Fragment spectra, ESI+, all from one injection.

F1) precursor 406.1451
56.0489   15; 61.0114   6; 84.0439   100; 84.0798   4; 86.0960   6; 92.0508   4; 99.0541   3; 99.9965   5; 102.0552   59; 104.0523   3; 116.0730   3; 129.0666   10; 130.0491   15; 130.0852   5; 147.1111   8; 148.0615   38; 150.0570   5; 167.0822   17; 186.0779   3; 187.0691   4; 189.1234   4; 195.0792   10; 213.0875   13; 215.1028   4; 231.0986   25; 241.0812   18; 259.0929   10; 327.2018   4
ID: Tentatively H-Glu-Glu-Glu-OH, NC(CCC(=O)O)C(=O)NC(CCC(=O)O)C(=O)NC(CCC(=O)O)C(=O)O or a related isomer (C15H23N3O10, [M+H]+). (p = 0.68). RT 1.6 min.
Assigned peaks: m/z 56.0489 C3H6N+ | m/z 84.0439 C4H6NO+ | m/z 86.0960 C5H12N+ | m/z 102.0552 C4H8NO2+ | m/z 129.0666 C5H9N2O2+ | m/z 130.0491 C5H8NO3+ | m/z 167.0822 C8H11N2O2+ | m/z 213.0875 C9H13N2O4+ | m/z 241.0812 C10H13N2O5+ | m/z 259.0929 C10H15N2O6+
Possible structures for C15H23N3O10 [M+H]+ (probability): H-Glu-Glu-Glu-OH, NC(CCC(=O)O)C(=O)NC(CCC(=O)O)C(=O)NC(CCC(=O)O)C(=O)O: 0.68 | not listed: 0.32

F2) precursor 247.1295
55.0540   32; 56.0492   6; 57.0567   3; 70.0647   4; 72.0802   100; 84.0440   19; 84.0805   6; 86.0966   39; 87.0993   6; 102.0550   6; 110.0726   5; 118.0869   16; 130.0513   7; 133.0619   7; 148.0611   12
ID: [M+H]+ of C10H18N2O5; probably Val-Glu, CC(C)C(N)C(=O)NC(CCC(=O)O)C(=O)O or a near isomer. (p = 0.70). RT 1.6 min.
Assigned peaks: m/z 55.0540 C4H7+ | m/z 56.0492 C3H6N+ | m/z 72.0802 C4H10N+ | m/z 84.0440 C4H6NO+ | m/z 84.0805 C5H10N+ | m/z 86.0966 C5H12N+ | m/z 102.0550 C4H8NO2+ | m/z 118.0869 C5H12NO2+ | m/z 148.0611 C5H10NO4+ (C5H9NO lost)
Possible structures for C10H18N2O5 [M+H]+ (probability): Val-Glu, CC(C)C(N)C(=O)NC(CCC(=O)O)C(=O)O: 0.70 | not listed: 0.30

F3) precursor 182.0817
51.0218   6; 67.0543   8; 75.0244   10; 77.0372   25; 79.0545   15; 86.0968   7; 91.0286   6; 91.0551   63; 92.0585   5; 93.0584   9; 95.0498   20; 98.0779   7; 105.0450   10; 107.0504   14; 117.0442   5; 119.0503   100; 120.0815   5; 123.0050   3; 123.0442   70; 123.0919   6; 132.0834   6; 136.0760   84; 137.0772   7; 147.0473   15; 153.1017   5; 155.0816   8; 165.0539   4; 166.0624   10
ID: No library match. No formula scored well. Losses from the precursor: CH2O2 to 136.0760, C2H5NO2 to 107.0504. Low-mass fragments fit 136.0760 C8H10NO+, 123.0442 C7H7O2+, 105.0450 C6H5N2+, 95.0498 C6H7O+, 79.0545 C6H7+, 67.0543 C5H7+. Possible markers: 136.0760 (tyrosine immonium). RT 1.6 min.

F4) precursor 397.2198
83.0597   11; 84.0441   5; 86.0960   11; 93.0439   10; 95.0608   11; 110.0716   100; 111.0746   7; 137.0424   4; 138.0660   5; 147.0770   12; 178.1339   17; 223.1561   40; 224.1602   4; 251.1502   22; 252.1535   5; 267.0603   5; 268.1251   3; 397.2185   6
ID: Tentatively CCC(C)C(NC(=O)C(N)Cc1cnc[nH]1)C(=O)NC(CCC(N)=O)C(=O)O or a related isomer (C17H28N6O5, [M+H]+). Likely class: Polypeptides. (p = 0.52). RT 1.8 min.
Assigned peaks: m/z 83.0597 C4H7N2+ | m/z 84.0441 C4H6NO+ | m/z 86.0960 C5H12N+ | m/z 93.0439 C5H5N2+ | m/z 95.0608 C5H7N2+ | m/z 110.0716 C5H8N3+ | m/z 138.0660 C6H8N3O+ | m/z 147.0770 C5H11N2O3+ | m/z 178.1339 C10H16N3+ | m/z 223.1561 C11H19N4O+ | m/z 251.1502 C12H19N4O2+ | m/z 397.2185 C17H29N6O5+ (precursor)
Possible structures for C17H28N6O5 [M+H]+ (probability): CCC(C)C(NC(=O)C(N)Cc1cnc[nH]1)C(=O)NC(CCC(N)=O)C(=O)O: 0.18 | CC(C)CC(NC(=O)C(N)Cc1cnc[nH]1)C(=O)NC(CCC(N)=O)C(=O)O: 0.10 | not listed: 0.72

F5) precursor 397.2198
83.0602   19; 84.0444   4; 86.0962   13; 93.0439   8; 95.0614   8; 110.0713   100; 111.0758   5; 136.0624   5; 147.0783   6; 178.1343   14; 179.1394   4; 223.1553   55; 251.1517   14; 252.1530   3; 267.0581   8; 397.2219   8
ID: Tentatively CCC(C)C(NC(=O)C(N)Cc1cnc[nH]1)C(=O)NC(CCC(N)=O)C(=O)O or a related isomer (C17H28N6O5, [M+H]+). (p = 0.52). RT 1.8 min.
Assigned peaks: m/z 83.0602 C4H7N2+ | m/z 84.0444 C4H6NO+ | m/z 86.0962 C5H12N+ | m/z 93.0439 C5H5N2+ | m/z 95.0614 C5H7N2+ | m/z 110.0713 C5H8N3+ | m/z 136.0624 C5H6N5+ | m/z 178.1343 C10H16N3+ | m/z 223.1553 C11H19N4O+ | m/z 251.1517 C14H21NO3+• | m/z 397.2219 C17H29N6O5+ (precursor)
Possible structures for C17H28N6O5 [M+H]+ (probability): CCC(C)C(NC(=O)C(N)Cc1cnc[nH]1)C(=O)NC(CCC(N)=O)C(=O)O: 0.18 | CC(C)CC(NC(=O)C(N)Cc1cnc[nH]1)C(=O)NC(CCC(N)=O)C(=O)O: 0.10 | not listed: 0.72

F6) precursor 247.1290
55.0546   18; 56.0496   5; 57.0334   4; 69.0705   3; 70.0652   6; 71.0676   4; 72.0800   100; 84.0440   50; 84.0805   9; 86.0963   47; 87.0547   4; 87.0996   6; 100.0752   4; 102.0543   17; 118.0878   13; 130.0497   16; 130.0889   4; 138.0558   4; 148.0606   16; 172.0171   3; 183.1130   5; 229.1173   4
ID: [M+H]+ of C10H18N2O5; probably Val-Glu, CC(C)C(N)C(=O)NC(CCC(=O)O)C(=O)O or a near isomer. (p = 0.70). RT 1.6 min.
Assigned peaks: m/z 55.0546 C4H7+ | m/z 56.0496 C3H6N+ | m/z 70.0652 C4H8N+ | m/z 72.0800 C4H10N+ | m/z 84.0440 C4H6NO+ | m/z 84.0805 C5H10N+ | m/z 86.0963 C5H12N+ | m/z 87.0547 C3H7N2O+ | m/z 100.0752 C5H10NO+ | m/z 102.0543 C4H8NO2+ | m/z 130.0497 C5H8NO3+ | m/z 138.0558 C7H8NO2+ | m/z 148.0606 C5H10NO4+ (C5H9NO lost) | m/z 183.1130 C9H15N2O2+ (CH2O2 + H2O lost)
Possible structures for C10H18N2O5 [M+H]+ (probability): Val-Glu, CC(C)C(N)C(=O)NC(CCC(=O)O)C(=O)O: 0.70 | not listed: 0.30

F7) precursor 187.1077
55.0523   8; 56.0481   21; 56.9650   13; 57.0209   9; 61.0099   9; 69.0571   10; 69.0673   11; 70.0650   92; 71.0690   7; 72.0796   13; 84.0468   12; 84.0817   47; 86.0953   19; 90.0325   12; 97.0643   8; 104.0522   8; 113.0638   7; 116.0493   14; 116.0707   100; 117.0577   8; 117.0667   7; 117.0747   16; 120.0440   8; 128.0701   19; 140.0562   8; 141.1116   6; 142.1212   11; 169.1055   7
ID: Tentatively Alanyl-proline, CC(N)C(=O)N1CCCC1C(=O)O or a related isomer (C8H14N2O3, [M+H]+). A better scan would help confirm this. (p = 0.69). RT 1.7 min.
Assigned peaks: m/z 70.0650 C4H8N+ | m/z 84.0817 C5H10N+ | m/z 97.0643 C6H9O+ (C2H6N2O2 lost) | m/z 116.0493 C8H6N+ (H9NO3 lost) | m/z 116.0707 C5H10NO2+ (C3H5NO lost) | m/z 117.0667 C4H9N2O2+ (C4H6O lost) | m/z 120.0440 C7H6NO+ (CH9NO2 lost) | m/z 128.0701 C6H10NO2+ (C2H5NO lost)
Possible structures for C8H14N2O3 [M+H]+ (probability): Alanyl-proline, CC(N)C(=O)N1CCCC1C(=O)O: 0.69 | not listed: 0.31

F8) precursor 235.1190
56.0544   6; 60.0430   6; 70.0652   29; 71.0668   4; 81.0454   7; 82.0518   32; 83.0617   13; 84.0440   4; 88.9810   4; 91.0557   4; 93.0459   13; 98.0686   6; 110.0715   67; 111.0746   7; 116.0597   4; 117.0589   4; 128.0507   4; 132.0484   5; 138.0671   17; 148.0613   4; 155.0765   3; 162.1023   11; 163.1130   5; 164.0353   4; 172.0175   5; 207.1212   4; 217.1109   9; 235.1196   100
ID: [M+H]+ of C11H14N4O2, probably Cyclo(his-pro), O=C1C(Cc2cnc[nH]2)N=C(O)C2CCCN12. Likely class: Carboxylic acids and derivatives. A better scan would help confirm this. (p = 0.86). RT 1.7 min.
Assigned peaks: m/z 70.0652 C4H8N+ pyrrolinium (proline/pyrrolidine immonium) | m/z 81.0454 C4H5N2+ from *Cc1cnc[nH]1 | m/z 84.0440 C4H6NO+ | m/z 110.0715 C5H8N3+ histidine immonium | m/z 138.0671 C6H8N3O+ (C5H7NO lost) | m/z 162.1023 C9H12N3+ (C2H3NO2 lost) | m/z 235.1196 C11H15N4O2+ (precursor)
Possible structures for C11H14N4O2 [M+H]+ (probability): Cyclo(his-pro), O=C1C(Cc2cnc[nH]2)N=C(O)C2CCCN12: 0.86 | not listed: 0.14

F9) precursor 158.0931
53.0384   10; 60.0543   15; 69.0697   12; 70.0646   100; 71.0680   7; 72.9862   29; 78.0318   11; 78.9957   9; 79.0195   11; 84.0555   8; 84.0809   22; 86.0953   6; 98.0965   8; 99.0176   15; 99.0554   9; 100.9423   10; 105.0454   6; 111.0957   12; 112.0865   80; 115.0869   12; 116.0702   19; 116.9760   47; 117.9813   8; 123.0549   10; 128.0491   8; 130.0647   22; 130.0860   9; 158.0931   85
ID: Likely formula C6H11N3O2 ([M+H]+, ion C6H12N3O2+). A better scan would help confirm this. (p = 0.80). RT 1.8 min.
Assigned peaks: m/z 53.0384 C4H5+ | m/z 69.0697 C5H9+ (CH3N3O2 lost) | m/z 70.0646 C4H8N+ (C2H4N2O2 lost) | m/z 84.0555 C3H6N3+ (C3H6O2 lost) | m/z 84.0809 C5H10N+ (CH2N2O2 lost) | m/z 99.0554 C4H7N2O+ (C2H5NO lost) | m/z 105.0454 C6H5N2+ (2 H2O + NH3 lost) | m/z 112.0865 C5H10N3+ (CH2O2 lost) | m/z 115.0869 C5H11N2O+ (HNCO lost) | m/z 116.0702 C5H10NO2+ (CH2N2 lost) | m/z 123.0549 C6H7N2O+ (H2O + NH3 lost) | m/z 158.0931 C6H12N3O2+ (precursor)
Possible structures for C6H11N3O2 [M+H]+ (probability): 2-amino-5-(cyanoamino)pentanoic acid, N#CNCCCC(N)C(=O)O: 0.17 | NC1=NCCCC(C(=O)O)N1: 0.04 | not listed: 0.79

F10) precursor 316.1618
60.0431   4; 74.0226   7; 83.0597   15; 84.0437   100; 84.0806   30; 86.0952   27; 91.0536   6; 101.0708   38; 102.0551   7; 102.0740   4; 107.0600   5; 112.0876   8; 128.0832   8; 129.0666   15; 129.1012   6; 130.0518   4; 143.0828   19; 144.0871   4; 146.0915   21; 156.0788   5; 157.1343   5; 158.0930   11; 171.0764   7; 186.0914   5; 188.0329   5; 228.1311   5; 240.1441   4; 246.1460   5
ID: Tentative composition C12H22N5O5+. (p = 0.62). RT 1.6 min.
Assigned peaks: m/z 83.0597 C4H7N2+ | m/z 84.0437 C4H6NO+ | m/z 84.0806 C5H10N+ | m/z 91.0536 C7H7+ | m/z 101.0708 C4H9N2O+ | m/z 102.0551 C4H8NO2+ | m/z 107.0600 C6H7N2+ | m/z 112.0876 C5H10N3+ | m/z 129.0666 C5H9N2O2+ | m/z 146.0915 C5H12N3O2+ | m/z 157.1343 C8H17N2O+ | m/z 158.0930 C6H12N3O2+ | m/z 171.0764 C7H11N2O3+ | m/z 228.1311 C5H18N5O5+ (C7H4 lost)
Possible structures for C12H21N5O5 [M+H]+ (probability): N2-Acetyl-glutaminyl-glutamamide, CC(=O)NC(CCC(N)=O)C(=O)NC(CCC(N)=O)C(N)=O: 0.48 | not listed: 0.52

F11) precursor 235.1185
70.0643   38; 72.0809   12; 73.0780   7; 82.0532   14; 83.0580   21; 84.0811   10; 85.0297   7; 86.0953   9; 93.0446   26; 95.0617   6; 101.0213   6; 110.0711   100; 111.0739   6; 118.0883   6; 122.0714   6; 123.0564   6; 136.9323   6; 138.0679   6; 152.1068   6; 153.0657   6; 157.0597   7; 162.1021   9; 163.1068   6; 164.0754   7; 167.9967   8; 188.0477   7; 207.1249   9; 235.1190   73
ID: Tentatively Cyclo(his-pro), O=C1C(Cc2cnc[nH]2)N=C(O)C2CCCN12 (C11H14N4O2, [M+H]+). (p = 0.58). RT 1.6 min.
Assigned peaks: m/z 70.0643 C4H8N+ | m/z 72.0809 C4H10N+ | m/z 84.0811 C5H10N+ | m/z 93.0446 C5H5N2+ | m/z 110.0711 C5H8N3+ | m/z 122.0714 C6H8N3+ | m/z 152.1068 C9H14NO+ (C2HN3O lost) | m/z 153.0657 C7H9N2O2+ (C4H6N2 lost) | m/z 162.1021 C9H12N3+ (C2H3NO2 lost) | m/z 207.1249 C10H15N4O+ (CO lost) | m/z 235.1190 C11H15N4O2+ (precursor)
Possible structures for C11H14N4O2 [M+H]+ (probability): Cyclo(his-pro), O=C1C(Cc2cnc[nH]2)N=C(O)C2CCCN12: 0.58 | not listed: 0.42

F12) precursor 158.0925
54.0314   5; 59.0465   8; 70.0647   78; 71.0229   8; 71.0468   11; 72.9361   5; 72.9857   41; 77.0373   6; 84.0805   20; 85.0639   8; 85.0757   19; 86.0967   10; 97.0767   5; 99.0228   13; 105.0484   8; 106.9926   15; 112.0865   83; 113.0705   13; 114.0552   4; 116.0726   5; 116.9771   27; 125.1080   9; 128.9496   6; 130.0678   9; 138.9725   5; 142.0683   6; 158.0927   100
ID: Likely formula C6H11N3O2 ([M+H]+, ion C6H12N3O2+). Likely class: Carboxylic acids and derivatives. (p = 0.83). RT 1.7 min.
Assigned peaks: m/z 70.0647 C4H8N+ (C2H4N2O2 lost) | m/z 84.0805 C5H10N+ (CH2N2O2 lost) | m/z 85.0639 C5H9O+ (CH3N3O lost) | m/z 85.0757 C4H9N2+ (C2H3NO2 lost) | m/z 86.0967 C5H12N+ (CN2O2 lost) | m/z 97.0767 C5H9N2+ (CH3NO2 lost) | m/z 112.0865 C5H10N3+ (CH2O2 lost) | m/z 113.0705 C5H9N2O+ (CH3NO lost) | m/z 114.0552 C5H8NO2+ (CH4N2 lost) | m/z 158.0927 C6H12N3O2+ (precursor)
Possible structures for C6H11N3O2 [M+H]+ (probability): 2-amino-5-(cyanoamino)pentanoic acid, N#CNCCCC(N)C(=O)O: 0.19 | NC1=NCCCC(C(=O)O)N1: 0.04 | not listed: 0.77

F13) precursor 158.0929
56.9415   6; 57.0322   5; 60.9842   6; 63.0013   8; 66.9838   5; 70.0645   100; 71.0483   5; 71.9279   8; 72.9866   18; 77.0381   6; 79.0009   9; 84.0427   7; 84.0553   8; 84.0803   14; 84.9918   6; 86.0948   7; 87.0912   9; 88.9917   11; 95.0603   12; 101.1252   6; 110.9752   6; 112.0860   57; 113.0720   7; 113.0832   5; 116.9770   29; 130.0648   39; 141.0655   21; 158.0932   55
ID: Likely formula C6H11N3O2 ([M+H]+, ion C6H12N3O2+). A better scan would help confirm this. (p = 0.73). RT 1.8 min.
Assigned peaks: m/z 70.0645 C4H8N+ (C2H4N2O2 lost) | m/z 71.0483 C4H7O+ (C2H5N3O lost) | m/z 84.0553 C3H6N3+ (C3H6O2 lost) | m/z 84.0803 C5H10N+ (CH2N2O2 lost) | m/z 87.0912 C4H11N2+ (C2HNO2 lost) | m/z 95.0603 C5H7N2+ (CH5NO2 lost) | m/z 112.0860 C5H10N3+ (CH2O2 lost) | m/z 141.0655 C6H9N2O2+ (NH3 lost) | m/z 158.0932 C6H12N3O2+ (precursor)

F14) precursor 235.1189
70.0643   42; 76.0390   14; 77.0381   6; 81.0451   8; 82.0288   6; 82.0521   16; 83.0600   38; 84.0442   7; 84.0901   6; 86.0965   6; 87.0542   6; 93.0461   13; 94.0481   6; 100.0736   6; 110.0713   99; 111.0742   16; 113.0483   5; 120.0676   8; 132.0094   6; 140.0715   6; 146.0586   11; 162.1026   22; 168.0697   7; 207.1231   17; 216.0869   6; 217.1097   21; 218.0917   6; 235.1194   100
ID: [M+H]+ of C11H14N4O2, probably Cyclo(his-pro), O=C1C(Cc2cnc[nH]2)N=C(O)C2CCCN12. (p = 0.77). RT 1.7 min.
Assigned peaks: m/z 70.0643 C4H8N+ pyrrolinium (proline/pyrrolidine immonium) | m/z 76.0390 C2H6NO2+ | m/z 77.0381 C6H5+ | m/z 81.0451 C4H5N2+ from *Cc1cnc[nH]1 | m/z 82.0288 C4H4NO+ | m/z 83.0600 C4H7N2+ from *Cc1cnc[nH]1 | m/z 84.0442 C4H6NO+ | m/z 86.0965 C5H12N+ | m/z 110.0713 C5H8N3+ histidine immonium | m/z 140.0715 C7H10NO2+ (C4H5N3 lost) | m/z 146.0586 C7H6N4+• | m/z 162.1026 C9H12N3+ (C2H3NO2 lost) | m/z 207.1231 C10H15N4O+ (CO lost) | m/z 218.0917 C11H12N3O2+ (NH3 lost) | m/z 235.1194 C11H15N4O2+ (precursor)
Possible structures for C11H14N4O2 [M+H]+ (probability): Cyclo(his-pro), O=C1C(Cc2cnc[nH]2)N=C(O)C2CCCN12: 0.77 | not listed: 0.23

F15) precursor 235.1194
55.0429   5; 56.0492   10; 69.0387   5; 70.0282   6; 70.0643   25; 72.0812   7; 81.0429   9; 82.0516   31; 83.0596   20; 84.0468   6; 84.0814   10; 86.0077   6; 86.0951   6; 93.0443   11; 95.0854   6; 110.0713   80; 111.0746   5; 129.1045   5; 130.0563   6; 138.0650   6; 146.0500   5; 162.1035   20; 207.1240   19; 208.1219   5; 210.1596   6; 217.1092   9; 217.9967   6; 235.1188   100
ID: [M+H]+ of C11H14N4O2, probably Cyclo(his-pro), O=C1C(Cc2cnc[nH]2)N=C(O)C2CCCN12. Likely class: Carboxylic acids and derivatives. (p = 0.81). RT 1.7 min.
Assigned peaks: m/z 56.0492 C3H6N+ | m/z 70.0282 C3H4NO+ | m/z 70.0643 C4H8N+ pyrrolinium (proline/pyrrolidine immonium) | m/z 72.0812 C4H10N+ | m/z 83.0596 C4H7N2+ from *Cc1cnc[nH]1 | m/z 84.0814 C5H10N+ | m/z 93.0443 C5H5N2+ | m/z 95.0854 C7H11+ | m/z 110.0713 C5H8N3+ histidine immonium | m/z 162.1035 C9H12N3+ (C2H3NO2 lost) | m/z 207.1240 C10H15N4O+ (CO lost) | m/z 217.1092 C11H13N4O+ (H2O lost) | m/z 235.1188 C11H15N4O2+ (precursor)
Possible structures for C11H14N4O2 [M+H]+ (probability): Cyclo(his-pro), O=C1C(Cc2cnc[nH]2)N=C(O)C2CCCN12: 0.81 | not listed: 0.19

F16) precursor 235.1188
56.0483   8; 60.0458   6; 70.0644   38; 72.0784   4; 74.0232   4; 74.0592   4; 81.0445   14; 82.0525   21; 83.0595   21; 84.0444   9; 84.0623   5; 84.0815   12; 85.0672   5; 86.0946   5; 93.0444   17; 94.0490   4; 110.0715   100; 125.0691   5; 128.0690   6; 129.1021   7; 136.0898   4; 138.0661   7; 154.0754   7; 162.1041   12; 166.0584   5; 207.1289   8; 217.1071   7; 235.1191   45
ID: Tentatively Cyclo(his-pro), O=C1C(Cc2cnc[nH]2)N=C(O)C2CCCN12 or a related isomer (C11H14N4O2, [M+H]+). (p = 0.64). RT 1.6 min.
Assigned peaks: m/z 70.0644 C4H8N+ | m/z 74.0232 C2H4NO2+ | m/z 74.0592 C3H8NO+ | m/z 81.0445 C4H5N2+ | m/z 83.0595 C4H7N2+ | m/z 84.0444 C4H6NO+ | m/z 84.0815 C5H10N+ | m/z 93.0444 C5H5N2+ | m/z 110.0715 C5H8N3+ | m/z 138.0661 C6H8N3O+ (C5H7NO lost) | m/z 235.1191 C11H15N4O2+ (precursor)
Possible structures for C11H14N4O2 [M+H]+ (probability): Cyclo(his-pro), O=C1C(Cc2cnc[nH]2)N=C(O)C2CCCN12: 0.49 | not listed: 0.51

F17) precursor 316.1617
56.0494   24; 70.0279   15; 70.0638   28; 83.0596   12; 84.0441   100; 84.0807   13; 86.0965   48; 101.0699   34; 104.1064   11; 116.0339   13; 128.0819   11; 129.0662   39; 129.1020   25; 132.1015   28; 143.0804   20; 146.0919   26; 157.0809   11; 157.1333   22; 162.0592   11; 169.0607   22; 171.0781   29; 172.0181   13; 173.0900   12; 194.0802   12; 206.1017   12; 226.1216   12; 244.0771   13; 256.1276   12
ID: Tentative composition C12H22N5O5+. (p = 0.68). RT 1.6 min.
Assigned peaks: m/z 56.0494 C3H6N+ | m/z 70.0279 C3H4NO+ | m/z 83.0596 C4H7N2+ | m/z 84.0441 C4H6NO+ | m/z 84.0807 C5H10N+ | m/z 86.0965 C5H12N+ | m/z 104.1064 C5H14NO+ | m/z 116.0339 C4H6NO3+ | m/z 128.0819 C5H10N3O+ | m/z 129.0662 C5H9N2O2+ | m/z 129.1020 C6H13N2O+ | m/z 132.1015 C6H14NO2+ | m/z 146.0919 C5H12N3O2+ | m/z 157.1333 C8H17N2O+ | m/z 169.0607 C7H9N2O3+ | m/z 194.0802 C8H10N4O2+• | m/z 206.1017 C8H16NO5+
Possible structures for C12H21N5O5 [M+H]+ (probability): N2-Acetyl-glutaminyl-glutamamide, CC(=O)NC(CCC(N)=O)C(=O)NC(CCC(N)=O)C(N)=O: 0.43 | CC(=O)NC(CCC(N)=O)C(=O)NC(=O)CCC(N)C(N)=O: 0.06 | not listed: 0.51

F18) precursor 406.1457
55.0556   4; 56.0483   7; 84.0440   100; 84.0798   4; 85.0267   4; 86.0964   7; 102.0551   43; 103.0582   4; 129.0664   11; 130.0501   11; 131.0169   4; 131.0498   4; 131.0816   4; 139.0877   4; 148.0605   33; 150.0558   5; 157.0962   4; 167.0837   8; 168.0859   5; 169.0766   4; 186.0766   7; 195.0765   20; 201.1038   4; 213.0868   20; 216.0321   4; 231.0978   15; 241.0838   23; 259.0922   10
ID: Tentatively H-Glu-Glu-Glu-OH, NC(CCC(=O)O)C(=O)NC(CCC(=O)O)C(=O)NC(CCC(=O)O)C(=O)O or a related isomer (C15H23N3O10, [M+H]+). (p = 0.68). RT 1.6 min.
Assigned peaks: m/z 84.0440 C4H6NO+ | m/z 86.0964 C5H12N+ | m/z 102.0551 C4H8NO2+ | m/z 129.0664 C5H9N2O2+ | m/z 130.0501 C5H8NO3+ | m/z 148.0605 C5H10NO4+ | m/z 150.0558 C8H8NO2+ | m/z 168.0859 C5H14NO5+ | m/z 186.0766 C8H12NO4+ | m/z 195.0765 C9H11N2O3+ | m/z 213.0868 C9H13N2O4+ | m/z 231.0978 C9H15N2O5+ | m/z 241.0838 C13H11N3O2+• | m/z 259.0922 C10H15N2O6+
Possible structures for C15H23N3O10 [M+H]+ (probability): H-Glu-Glu-Glu-OH, NC(CCC(=O)O)C(=O)NC(CCC(=O)O)C(=O)NC(CCC(=O)O)C(=O)O: 0.68 | not listed: 0.32

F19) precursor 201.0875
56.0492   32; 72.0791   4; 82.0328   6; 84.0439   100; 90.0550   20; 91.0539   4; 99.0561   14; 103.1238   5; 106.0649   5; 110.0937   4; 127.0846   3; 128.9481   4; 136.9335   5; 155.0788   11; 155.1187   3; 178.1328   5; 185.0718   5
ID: Likely formula C8H12N2O4 ([M+H]+, ion C8H13N2O4+). Likely class: Carboxylic acids and derivatives. A better scan would help confirm this. (p = 0.73). RT 1.8 min.
Assigned peaks: m/z 56.0492 C3H6N+ | m/z 84.0439 C4H6NO+ | m/z 90.0550 C3H8NO2+ | m/z 99.0561 C4H7N2O+ | m/z 106.0649 C7H8N+ (CH5NO4 lost)

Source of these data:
Sample origin: Pseudomonas aeruginosa
MS platform: timsTOF Pro
Material: bacterial cell pellet
Method: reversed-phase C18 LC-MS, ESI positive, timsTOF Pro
Medium: LB medium
Extract: methanol
Time: grown to OD600 about 2
Strain: isolate MHH17546
Data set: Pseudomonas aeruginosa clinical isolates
Keywords: Pseudomonas aeruginosa
